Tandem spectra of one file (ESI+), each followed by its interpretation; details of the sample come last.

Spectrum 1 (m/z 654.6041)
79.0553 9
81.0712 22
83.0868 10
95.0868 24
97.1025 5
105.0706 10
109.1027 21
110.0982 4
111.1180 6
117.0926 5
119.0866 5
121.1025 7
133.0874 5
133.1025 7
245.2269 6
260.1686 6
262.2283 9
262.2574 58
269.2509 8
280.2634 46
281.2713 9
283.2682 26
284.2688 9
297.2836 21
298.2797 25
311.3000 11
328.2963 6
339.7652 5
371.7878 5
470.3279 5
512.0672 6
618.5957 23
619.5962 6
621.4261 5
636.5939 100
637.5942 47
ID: Likely formula C40H79NO5 ([M+H]+, ion C40H80NO5+). RT = 7.6 min

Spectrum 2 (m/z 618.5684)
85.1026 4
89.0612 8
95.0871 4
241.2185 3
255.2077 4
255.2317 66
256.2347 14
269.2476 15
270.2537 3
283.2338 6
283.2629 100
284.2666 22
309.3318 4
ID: Candidate ion formulas, none certain: C36H76NO6+, score 0.46. RT = 7.3 min

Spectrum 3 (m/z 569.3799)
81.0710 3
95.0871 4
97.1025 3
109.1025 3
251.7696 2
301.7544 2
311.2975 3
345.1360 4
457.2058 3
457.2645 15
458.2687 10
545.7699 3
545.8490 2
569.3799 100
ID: The ion is C33H54NaO6+. This ion alone may not settle the call. RT = 7.2 min

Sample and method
Sample origin: Zea mays
Instrument: Q-Exactive
Health: infected
Method: Q-Exactive LC-MS/MS
Data set: 3D-Maize I
MassIVE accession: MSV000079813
